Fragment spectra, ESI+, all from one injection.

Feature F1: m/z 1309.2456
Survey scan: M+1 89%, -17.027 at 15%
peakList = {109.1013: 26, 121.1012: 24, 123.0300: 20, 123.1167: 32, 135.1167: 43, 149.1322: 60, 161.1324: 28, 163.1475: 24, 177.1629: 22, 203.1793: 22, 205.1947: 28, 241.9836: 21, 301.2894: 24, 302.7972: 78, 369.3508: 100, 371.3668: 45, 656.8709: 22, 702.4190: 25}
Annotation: No confident match or formula. Eluted at 22.0 min. CE 30.

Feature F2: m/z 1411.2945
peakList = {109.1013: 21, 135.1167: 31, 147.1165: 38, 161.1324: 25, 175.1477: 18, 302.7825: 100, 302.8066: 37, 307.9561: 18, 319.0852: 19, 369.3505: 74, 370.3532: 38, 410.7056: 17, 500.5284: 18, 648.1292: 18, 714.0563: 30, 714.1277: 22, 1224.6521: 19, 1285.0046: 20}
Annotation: Not annotated. Eluted at 22.0 min. CE 30.

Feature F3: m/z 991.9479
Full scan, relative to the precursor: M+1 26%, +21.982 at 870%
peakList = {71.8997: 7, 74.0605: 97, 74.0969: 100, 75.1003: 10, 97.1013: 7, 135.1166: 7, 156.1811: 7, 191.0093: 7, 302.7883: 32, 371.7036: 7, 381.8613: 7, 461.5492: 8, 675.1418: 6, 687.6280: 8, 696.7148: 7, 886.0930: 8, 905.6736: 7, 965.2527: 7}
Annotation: Unassigned. Eluted at 22.0 min. CE 30.

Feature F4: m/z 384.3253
peakList = {57.0705: (15, "C4H9+"), 81.0702: (21, "C6H9+"), 83.0859: (15, "C6H11+"), 95.0858: (30, "C7H11+"), 97.1014: (17, "C7H13+"), 105.0700: (81, "C8H9+"), 109.1013: (22, "C8H13+"), 117.0699: (29, "C9H9+"), 131.0853: (29, "C10H11+"), 173.1322: (14, "C13H17+"), 175.1485: (14, "C13H19+"), 177.1631: 14, 229.1956: (16, "C17H25+ loss of C9H17NO"), 302.2916: 20, 302.7853: 32, 302.8029: 17, 314.2908: 17, 384.3273: (100, "C26H42NO+ precursor")}
Annotation: Best ion formula, uncertain: C26H42NO+. May be an in-source fragment. Confidence 0.67. Eluted at 22.0 min. CE 30.

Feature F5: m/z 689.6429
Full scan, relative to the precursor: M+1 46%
peakList = {55.0548: (16, "C4H7+"), 57.0705: (88, "C4H9+"), 67.0547: (43, "C5H7+"), 69.0704: (72, "C5H9+"), 71.0860: (92, "C5H11+"), 81.0703: (82, "C6H9+"), 83.0859: (93, "C6H11+"), 85.1015: (59, "C6H13+"), 95.0858: (100, "C7H11+"), 97.1014: (72, "C7H13+"), 109.1012: (74, "C8H13+"), 111.1169: (39, "C8H15+"), 121.1011: (20, "C9H13+"), 123.1168: (32, "C9H15+"), 135.1164: (18, "C10H15+"), 137.1321: (17, "C10H17+"), 302.7970: 17, 689.6377: (23, "C45H85O4+ precursor")}
Annotation: Best ion formula, uncertain: C45H85O4+. Confidence 0.86. Eluted at 22.0 min. CE 30.

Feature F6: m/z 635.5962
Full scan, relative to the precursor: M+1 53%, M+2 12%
peakList = {55.0548: (6, "C4H7+"), 57.0705: (95, "C4H9+"), 67.0548: (24, "C5H7+"), 69.0704: (25, "C5H9+"), 71.0860: (100, "C5H11+"), 81.0703: (52, "C6H9+"), 83.0859: (43, "C6H11+"), 85.1015: (66, "C6H13+"), 95.0858: (76, "C7H11+"), 97.1014: (37, "C7H13+"), 99.1169: (9, "C7H15+"), 109.1013: (50, "C8H13+"), 111.1170: (18, "C8H15+"), 123.1168: (26, "C9H15+"), 125.1323: (5, "C9H17+"), 137.1324: (12, "C10H17+"), 302.8018: 4, 635.5942: (24, "C41H79O4+ precursor")}
Annotation: Best ion formula, uncertain: C41H79O4+. Class: Glycerolipids. Confidence 0.84. Eluted at 22.0 min. CE 30.

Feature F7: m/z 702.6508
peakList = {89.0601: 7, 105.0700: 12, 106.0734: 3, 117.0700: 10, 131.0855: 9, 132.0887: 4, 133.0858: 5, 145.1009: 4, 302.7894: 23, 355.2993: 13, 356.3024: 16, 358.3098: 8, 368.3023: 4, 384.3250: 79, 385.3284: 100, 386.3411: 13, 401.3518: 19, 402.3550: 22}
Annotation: Unknown. The spectrum may be mixed. Eluted at 22.0 min. CE 30.

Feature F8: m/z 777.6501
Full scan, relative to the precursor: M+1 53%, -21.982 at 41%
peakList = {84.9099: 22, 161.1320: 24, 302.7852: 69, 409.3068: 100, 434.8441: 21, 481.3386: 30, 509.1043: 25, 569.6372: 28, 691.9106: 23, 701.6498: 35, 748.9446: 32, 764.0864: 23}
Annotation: The ion is C53H86NaO2+. Another ion of the same compound would help confirm this. Much of the strong signal is not assigned to this ion. Eluted at 22.1 min. CE 30.

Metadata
Mass spectrometer: Thermo Q Exactive HF-X Orbitrap
Method: data-dependent MS2, positive mode
Run type: pooled QC
Run details: material: Hep3B Cells; chromatography: Reversed phase; Thermo Accucore C30 (150 x 2.1mm,2.6um)
Study: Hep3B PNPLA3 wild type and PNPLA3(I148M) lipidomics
